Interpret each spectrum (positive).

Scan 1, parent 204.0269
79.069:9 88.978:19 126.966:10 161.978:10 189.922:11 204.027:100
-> Reads as inorganic or metal-containing ion. The spectrum may be mixed. Elutes at 1569 s. Energy setting: 23.

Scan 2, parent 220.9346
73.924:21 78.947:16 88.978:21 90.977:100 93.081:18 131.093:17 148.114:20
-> Reads as inorganic or metal-containing ion. The spectrum may be mixed. Elutes at 1576 s. Energy setting: 23.

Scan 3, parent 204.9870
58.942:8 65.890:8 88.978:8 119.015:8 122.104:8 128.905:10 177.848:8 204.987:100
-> Reads as inorganic or metal-containing ion. The spectrum may be mixed. Elutes at 1578 s. Energy setting: 23.

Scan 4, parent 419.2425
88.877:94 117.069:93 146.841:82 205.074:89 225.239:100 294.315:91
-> Best ion formula, uncertain: C24H35O6+. This ion alone may not settle the call. Much of the strong signal is not assigned to this ion. The spectrum may be mixed. Elutes at 1584 s. Energy setting: 23.

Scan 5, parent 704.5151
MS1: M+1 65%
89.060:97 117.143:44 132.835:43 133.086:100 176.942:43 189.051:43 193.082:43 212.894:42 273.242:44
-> Peaks explained: 273.242 C16H33O3+, 133.086 C6H13O3+, 89.060 C4H9O2+. Best ion formula, uncertain: C34H74NO13+. Much of the strong signal is not assigned to this ion. Elutes at 1593 s. Energy setting: 23.

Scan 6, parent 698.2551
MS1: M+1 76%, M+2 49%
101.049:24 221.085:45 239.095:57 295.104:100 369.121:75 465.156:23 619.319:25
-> No annotation. Elutes at 1601 s. Energy setting: 23.

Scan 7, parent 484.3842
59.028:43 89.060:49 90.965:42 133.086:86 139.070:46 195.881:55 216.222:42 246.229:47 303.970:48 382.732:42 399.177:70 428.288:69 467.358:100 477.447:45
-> Precursor loses NH3 to 467.358. Best ion formula, uncertain: C24H54NO8+. The call may need more than this one scan. The spectrum may be mixed. Elutes at 1637 s. Energy setting: 23.

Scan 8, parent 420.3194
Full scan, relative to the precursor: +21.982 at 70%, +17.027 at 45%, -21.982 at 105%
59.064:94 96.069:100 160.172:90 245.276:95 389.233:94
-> Best ion formula, uncertain: C26H43O4+. The selected precursor is its M+1 isotope peak. Elutes at 1652 s. Energy setting: 23.

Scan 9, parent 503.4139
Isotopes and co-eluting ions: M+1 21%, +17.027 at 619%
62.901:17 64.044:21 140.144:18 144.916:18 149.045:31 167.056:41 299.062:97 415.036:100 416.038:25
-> Reads as siloxane background ion. Elutes at 1665 s. Energy setting: 23.

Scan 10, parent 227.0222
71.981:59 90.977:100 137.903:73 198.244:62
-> Reads as inorganic or metal-containing ion. The spectrum may be mixed. Elutes at 1688 s. Energy setting: 23.

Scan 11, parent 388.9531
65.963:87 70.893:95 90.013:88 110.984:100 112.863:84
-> Reads as inorganic or metal-containing ion. Elutes at 1733 s. Energy setting: 23.

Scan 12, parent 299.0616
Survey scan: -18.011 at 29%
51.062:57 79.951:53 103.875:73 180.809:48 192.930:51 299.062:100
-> Reads as inorganic or metal-containing ion. Elutes at 1752 s. Energy setting: 23.

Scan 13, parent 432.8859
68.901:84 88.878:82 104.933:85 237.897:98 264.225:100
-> Reads as inorganic or metal-containing ion. Elutes at 1780 s. Energy setting: 23.

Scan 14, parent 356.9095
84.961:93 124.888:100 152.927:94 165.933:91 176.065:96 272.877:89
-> Reads as inorganic or metal-containing ion. Elutes at 1783 s. Energy setting: 23.

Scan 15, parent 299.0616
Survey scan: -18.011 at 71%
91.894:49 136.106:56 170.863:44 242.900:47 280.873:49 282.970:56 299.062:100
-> Reads as inorganic or metal-containing ion. Elutes at 1795 s. Energy setting: 23.

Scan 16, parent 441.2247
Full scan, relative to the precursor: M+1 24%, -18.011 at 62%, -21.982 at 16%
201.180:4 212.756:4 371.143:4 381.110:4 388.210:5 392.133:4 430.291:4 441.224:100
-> Best ion formula, uncertain: C24H34NaO6+. This ion alone may not settle the call. Elutes at 1800 s. Energy setting: 23.

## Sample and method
Source: Homo sapiens
MS platform: Thermo Orbitrap Exploris 240
Sample metadata: material: cultured fibroblast cells; time: 72 hours post infection; strain: HFF-hTERT fibroblasts; treatment: mock infection; chromatography: Reversed phase; Phenomenex Kinetex C18 (100 x 2.1mm,2.6um); infection status: Uninfected
Data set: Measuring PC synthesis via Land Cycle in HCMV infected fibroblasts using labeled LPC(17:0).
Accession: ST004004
